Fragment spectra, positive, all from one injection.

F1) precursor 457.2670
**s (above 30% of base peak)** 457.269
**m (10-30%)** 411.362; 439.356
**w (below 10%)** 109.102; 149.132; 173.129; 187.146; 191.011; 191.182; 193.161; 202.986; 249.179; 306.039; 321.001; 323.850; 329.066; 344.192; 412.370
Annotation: Low-mass fragments fit 109.102 C8H13+. Eluted at 9.2 min.

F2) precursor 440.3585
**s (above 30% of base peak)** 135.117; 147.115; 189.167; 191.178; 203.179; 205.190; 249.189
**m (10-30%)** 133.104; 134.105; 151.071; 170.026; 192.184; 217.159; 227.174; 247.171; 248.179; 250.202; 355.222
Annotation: Low-mass fragments fit 135.117 C10H15+. Eluted at 9.3 min.

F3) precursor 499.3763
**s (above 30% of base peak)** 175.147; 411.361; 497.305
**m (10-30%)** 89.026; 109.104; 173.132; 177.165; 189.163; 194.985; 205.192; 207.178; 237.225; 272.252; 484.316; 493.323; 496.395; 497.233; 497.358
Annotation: Best ion formula, uncertain: C32H51O4+. Some main peaks are unassigned, so the spectrum may be mixed. Eluted at 9.4 min.

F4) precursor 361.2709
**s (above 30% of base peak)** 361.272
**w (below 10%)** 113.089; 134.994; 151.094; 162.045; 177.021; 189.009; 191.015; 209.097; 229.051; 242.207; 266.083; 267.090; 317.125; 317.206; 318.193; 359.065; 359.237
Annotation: Best ion formula, uncertain: C23H37O3+. A better scan would help confirm this. Eluted at 9.5 min.

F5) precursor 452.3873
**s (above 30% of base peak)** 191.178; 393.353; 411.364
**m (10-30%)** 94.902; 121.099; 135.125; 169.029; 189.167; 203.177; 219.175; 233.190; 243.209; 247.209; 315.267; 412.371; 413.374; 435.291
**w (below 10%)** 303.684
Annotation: Best ion formula, uncertain: C31H50NO+. Confidence 0.58. Eluted at 9.5 min.
Fragment ions: 411.364 C29H47O+ (loss of C2H3N); 393.353 C29H45+ (loss of C2H5NO); 315.267 C22H35O+; 243.209 C18H27+; 233.190 C16H25O+; 219.175 C15H23O+; 191.178 C14H23+

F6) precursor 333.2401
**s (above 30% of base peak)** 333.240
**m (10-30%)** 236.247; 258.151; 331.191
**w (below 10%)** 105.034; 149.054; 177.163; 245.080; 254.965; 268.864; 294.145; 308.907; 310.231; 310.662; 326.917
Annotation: Best ion formula, uncertain: C19H34NaO3+. Another ion of the same compound would help confirm this. Eluted at 9.5 min.

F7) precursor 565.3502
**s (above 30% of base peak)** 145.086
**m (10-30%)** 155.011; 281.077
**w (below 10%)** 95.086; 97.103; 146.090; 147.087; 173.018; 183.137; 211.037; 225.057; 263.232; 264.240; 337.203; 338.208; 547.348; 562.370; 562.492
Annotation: Ion C28H54O9P+, likely [M+H]+ of C28H53O9P; structure open. Confidence 0.93. Eluted at 9.5 min.
Fragment ions: 281.077 C10H18O7P+; 145.086 C7H13O3+; 95.086 C7H11+

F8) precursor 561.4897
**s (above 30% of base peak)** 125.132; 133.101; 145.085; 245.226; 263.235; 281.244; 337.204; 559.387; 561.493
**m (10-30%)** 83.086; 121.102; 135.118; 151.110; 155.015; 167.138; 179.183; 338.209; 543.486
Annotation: Composition C36H65O4+; not identified further. A better scan would help confirm this. Eluted at 9.6 min.

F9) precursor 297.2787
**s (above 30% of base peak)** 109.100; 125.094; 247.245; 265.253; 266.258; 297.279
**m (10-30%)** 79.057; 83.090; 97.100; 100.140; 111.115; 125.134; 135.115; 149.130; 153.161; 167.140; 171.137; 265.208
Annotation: Ion C19H37O2+, likely [M+H]+ of C19H36O2; structure open. Some main peaks are unassigned, so the spectrum may be mixed. Eluted at 9.6 min.

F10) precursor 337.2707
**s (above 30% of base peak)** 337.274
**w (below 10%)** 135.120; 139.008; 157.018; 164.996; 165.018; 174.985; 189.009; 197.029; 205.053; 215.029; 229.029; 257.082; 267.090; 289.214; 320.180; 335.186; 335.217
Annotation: Composition C19H38NaO3+; not identified further. Another ion of the same compound would help confirm this. Eluted at 9.6 min.

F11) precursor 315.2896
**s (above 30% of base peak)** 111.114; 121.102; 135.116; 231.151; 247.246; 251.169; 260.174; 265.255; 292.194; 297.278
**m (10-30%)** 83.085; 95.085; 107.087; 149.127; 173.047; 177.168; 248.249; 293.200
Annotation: Composition C19H39O3+; not identified further. Some main peaks are unassigned, so the spectrum may be mixed. Eluted at 9.7 min.

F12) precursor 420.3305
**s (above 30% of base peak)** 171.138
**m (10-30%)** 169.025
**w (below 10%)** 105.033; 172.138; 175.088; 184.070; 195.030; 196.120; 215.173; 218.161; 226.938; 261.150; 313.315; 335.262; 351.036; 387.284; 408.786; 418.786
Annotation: Tentatively Triethylene glycol bis(2-ethylhexanoate), CCCCC(CC)C(=O)OCCOCCOCCOC(=O)C(CC)CCCC (C22H42O6, [M+NH4]+). A better scan would help confirm this. Confidence 0.56. Eluted at 9.7 min.
Fragment ions: 171.138 C10H19O2+; 105.033 C7H5O+
Chance of each structure for C22H42O6 [M+NH4]+: Triethylene glycol bis(2-ethylhexanoate), CCCCC(CC)C(=O)OCCOCCOCCOC(=O)C(CC)CCCC 56%; 2-[2-(2-octanoyloxyethoxy)ethoxy]ethyl octanoate, CCCCCCCC(=O)OCCOCCOCCOC(=O)CCCCCCC 3%; not listed 41%

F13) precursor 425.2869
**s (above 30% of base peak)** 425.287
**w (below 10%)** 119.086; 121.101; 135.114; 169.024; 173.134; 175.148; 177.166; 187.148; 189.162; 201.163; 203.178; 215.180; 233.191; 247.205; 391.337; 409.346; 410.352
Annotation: Low-mass fragments fit 121.101 C9H13+, 119.086 C9H11+. Eluted at 9.7 min.

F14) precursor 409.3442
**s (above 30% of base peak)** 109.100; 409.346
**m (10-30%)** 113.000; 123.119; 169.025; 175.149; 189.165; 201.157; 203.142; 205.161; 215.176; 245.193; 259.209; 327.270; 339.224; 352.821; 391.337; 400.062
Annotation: Best ion formula, uncertain: C29H45O+. A better scan would help confirm this. Eluted at 9.7 min.

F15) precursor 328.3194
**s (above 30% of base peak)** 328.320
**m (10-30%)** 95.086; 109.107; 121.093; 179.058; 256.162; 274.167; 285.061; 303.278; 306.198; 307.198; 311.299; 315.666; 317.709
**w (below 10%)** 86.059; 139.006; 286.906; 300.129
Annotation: Composition C20H42NO2+; not identified further. A better scan would help confirm this. Some main peaks are unassigned, so the spectrum may be mixed. Eluted at 9.7 min.

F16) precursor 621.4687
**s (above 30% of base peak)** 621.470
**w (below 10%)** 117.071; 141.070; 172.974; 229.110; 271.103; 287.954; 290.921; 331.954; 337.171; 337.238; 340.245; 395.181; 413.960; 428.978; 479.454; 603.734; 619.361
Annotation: Best ion formula, uncertain: C35H66NaO7+. A better scan would help confirm this. Eluted at 9.7 min.

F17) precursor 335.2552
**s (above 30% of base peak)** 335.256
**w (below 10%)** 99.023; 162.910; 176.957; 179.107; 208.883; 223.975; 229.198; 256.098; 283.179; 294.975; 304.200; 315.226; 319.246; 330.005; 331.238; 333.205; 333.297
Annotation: Best ion formula, uncertain: C19H36NaO3+. Another ion of the same compound would help confirm this. Eluted at 9.9 min.

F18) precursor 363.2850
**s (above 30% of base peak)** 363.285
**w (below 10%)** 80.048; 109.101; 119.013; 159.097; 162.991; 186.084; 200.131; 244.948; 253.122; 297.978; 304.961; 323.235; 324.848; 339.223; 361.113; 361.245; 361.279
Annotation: Best ion formula, uncertain: C21H40NaO3+. Another ion of the same compound would help confirm this. Eluted at 10.2 min.

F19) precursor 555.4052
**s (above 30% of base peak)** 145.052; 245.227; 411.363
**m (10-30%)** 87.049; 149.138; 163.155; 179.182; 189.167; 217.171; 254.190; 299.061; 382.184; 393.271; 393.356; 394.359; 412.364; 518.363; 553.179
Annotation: Best ion formula, uncertain: C35H55O5+. A better scan would help confirm this. Some main peaks are unassigned, so the spectrum may be mixed. Eluted at 10.2 min.

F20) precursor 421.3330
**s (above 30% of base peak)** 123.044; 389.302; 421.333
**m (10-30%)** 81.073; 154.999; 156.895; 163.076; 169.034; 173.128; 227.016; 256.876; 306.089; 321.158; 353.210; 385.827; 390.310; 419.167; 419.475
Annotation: Best ion formula, uncertain: C26H45O4+. A better scan would help confirm this. Eluted at 10.3 min.

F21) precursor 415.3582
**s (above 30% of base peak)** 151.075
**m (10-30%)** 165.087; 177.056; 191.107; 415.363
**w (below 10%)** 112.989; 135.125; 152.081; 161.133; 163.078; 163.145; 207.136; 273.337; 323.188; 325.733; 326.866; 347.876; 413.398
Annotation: Best ion formula, uncertain: C28H47O2+. Confidence 0.54. Eluted at 10.5 min.
Fragment ions: 207.136 C13H19O2+; 191.107 C12H15O2+; 161.133 C12H17+; 151.075 C9H11O2+
Chance of each structure for C28H46O2 [M+H]+: CC(=CCCC(C)CCCC1(C)CCc2cc(O)c(C)c(C)c2O1)CCCC(C)C 11%; CC(C)=CCCC(C)CCCC(C)CCCC1(C)CCc2cc(O)c(C)c(C)c2O1 9%; dehydro-gamma-tocopherol, Cc1c(O)cc2c(c1C)OC(C)(CCCC(C)CCCC(C)CCCC(C)C)C=C2 8%; CC(=CCCC1(C)CCc2cc(O)c(C)c(C)c2O1)CCCC(C)CCCC(C)C 5%; CC(C)=CCCC(C)CCCC(C)CCCC1(C)CCc2c(C)c(O)cc(C)c2O1 5%; not listed 62%

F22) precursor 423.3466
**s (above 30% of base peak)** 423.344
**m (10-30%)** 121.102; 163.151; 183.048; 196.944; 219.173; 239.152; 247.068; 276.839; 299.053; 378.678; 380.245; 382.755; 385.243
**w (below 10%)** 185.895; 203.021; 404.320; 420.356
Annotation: Best ion formula, uncertain: C24H48NaO4+. Another ion of the same compound would help confirm this. Eluted at 10.5 min.

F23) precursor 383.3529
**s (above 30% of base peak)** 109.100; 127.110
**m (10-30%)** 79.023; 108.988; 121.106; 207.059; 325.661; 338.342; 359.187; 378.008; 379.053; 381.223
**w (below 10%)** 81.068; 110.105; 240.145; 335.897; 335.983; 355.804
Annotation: Best ion formula, uncertain: C24H47O3+. Some main peaks are unassigned, so the spectrum may be mixed. Eluted at 10.5 min.

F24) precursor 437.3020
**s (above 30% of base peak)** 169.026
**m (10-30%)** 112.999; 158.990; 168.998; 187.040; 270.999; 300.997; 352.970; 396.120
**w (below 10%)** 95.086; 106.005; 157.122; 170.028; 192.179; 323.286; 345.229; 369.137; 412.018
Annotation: Low-mass fragments fit 95.086 C7H11+. Eluted at 10.5 min.

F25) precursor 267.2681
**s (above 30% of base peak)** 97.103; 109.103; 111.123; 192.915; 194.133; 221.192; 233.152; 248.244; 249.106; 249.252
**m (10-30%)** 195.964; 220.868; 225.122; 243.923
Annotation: Best ion formula, uncertain: C18H35O+. A better scan would help confirm this. Some main peaks are unassigned, so the spectrum may be mixed. Eluted at 11.0 min.

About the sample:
Organism: Mus musculus
MS platform: maXis
Preparation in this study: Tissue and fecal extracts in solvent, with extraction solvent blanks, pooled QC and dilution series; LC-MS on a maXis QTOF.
Material: cecum
Project: CalTech murine model autism study
Tags: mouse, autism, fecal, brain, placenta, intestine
